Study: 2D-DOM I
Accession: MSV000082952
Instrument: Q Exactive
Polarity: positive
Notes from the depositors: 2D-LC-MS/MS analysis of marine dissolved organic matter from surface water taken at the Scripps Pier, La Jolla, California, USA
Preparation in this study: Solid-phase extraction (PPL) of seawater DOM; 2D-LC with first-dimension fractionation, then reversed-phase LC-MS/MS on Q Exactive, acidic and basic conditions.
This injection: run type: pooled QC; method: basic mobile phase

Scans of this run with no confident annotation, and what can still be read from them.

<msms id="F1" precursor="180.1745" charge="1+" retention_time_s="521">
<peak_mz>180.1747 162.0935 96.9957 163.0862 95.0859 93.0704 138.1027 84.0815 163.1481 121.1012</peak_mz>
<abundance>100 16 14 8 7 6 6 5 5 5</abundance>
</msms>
Composition C12H22N+; not identified further. Possibly formed in the source.

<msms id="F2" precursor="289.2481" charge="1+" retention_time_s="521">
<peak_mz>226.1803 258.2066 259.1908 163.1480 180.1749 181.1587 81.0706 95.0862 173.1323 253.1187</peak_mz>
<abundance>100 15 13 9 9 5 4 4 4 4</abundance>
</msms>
Ion formula probably C15H33N2O3+.
Annotated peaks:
163.1480: C12H19+
180.1749: C12H22N+
181.1587: C12H21O+
226.1803: C13H24NO2+
258.2066: C14H28NO3+

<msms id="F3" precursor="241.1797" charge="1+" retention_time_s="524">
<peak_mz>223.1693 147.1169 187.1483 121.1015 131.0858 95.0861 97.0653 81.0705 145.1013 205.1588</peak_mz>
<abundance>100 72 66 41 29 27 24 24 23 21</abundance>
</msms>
Tentatively the lipid FA 14:2;O (C14H24O3, [M+H]+).
Annotated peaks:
81.0705: C6H9+
95.0861: C7H11+
97.0653: C6H9O+
121.1015: C9H13+
131.0858: C10H11+
145.1013: C11H13+
147.1169: C11H15+
187.1483: C14H19+
205.1588: C14H21O+
223.1693: C14H23O2+

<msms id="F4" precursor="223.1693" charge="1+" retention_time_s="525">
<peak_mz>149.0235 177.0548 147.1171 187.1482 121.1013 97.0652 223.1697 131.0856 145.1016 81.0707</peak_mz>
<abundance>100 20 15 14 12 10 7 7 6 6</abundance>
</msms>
Composition C14H23O2+; not identified further. Some main peaks are unassigned, so the spectrum may be mixed.

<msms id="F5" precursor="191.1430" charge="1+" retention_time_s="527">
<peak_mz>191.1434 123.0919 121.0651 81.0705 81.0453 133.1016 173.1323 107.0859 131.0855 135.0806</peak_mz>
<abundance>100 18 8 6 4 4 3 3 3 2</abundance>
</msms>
Composition C13H19O+; not identified further.
Annotated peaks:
81.0705: C6H9+
107.0859: C8H11+
121.0651: C8H9O+
131.0855: C10H11+
133.1016: C10H13+
135.0806: C9H11O+
173.1323: C13H17+
191.1434: precursor

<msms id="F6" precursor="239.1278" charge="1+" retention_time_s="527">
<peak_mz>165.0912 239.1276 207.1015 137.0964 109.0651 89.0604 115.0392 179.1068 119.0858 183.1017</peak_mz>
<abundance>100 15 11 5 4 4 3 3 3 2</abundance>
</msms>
Likely formula C13H18O4 ([M+H]+, ion C13H19O4+).
Annotated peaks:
137.0964: C9H13O+
165.0912: C10H13O2+
207.1015: C12H15O3+
239.1276: precursor

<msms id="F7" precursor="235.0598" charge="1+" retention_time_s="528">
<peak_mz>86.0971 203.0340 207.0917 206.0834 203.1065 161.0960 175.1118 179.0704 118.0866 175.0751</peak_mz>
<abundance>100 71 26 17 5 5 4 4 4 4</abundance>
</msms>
Precursor loses CH4O to 203.0340. Small ions: 86.0971 C5H12N+. Commonly read as 86.0971 (leucine or isoleucine immonium), though other structures fit. No confident formula. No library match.

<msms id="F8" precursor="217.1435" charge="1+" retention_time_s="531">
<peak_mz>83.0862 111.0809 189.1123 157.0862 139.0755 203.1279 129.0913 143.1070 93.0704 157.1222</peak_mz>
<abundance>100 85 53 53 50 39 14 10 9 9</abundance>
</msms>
Tentatively 10-Methoxy-10-oxodecanoic acid, COC(=O)CCCCCCCCC(=O)O or a related isomer (C11H20O4, [M+H]+).
Annotated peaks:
83.0862: C6H11+
93.0704: C7H9+
111.0809: C7H11O+
129.0913: C7H13O2+
139.0755: C8H11O2+
143.1070: C8H15O2+
157.0862: C8H13O3+
157.1222: C9H17O2+
189.1123: C9H17O4+
203.1279: C10H19O4+
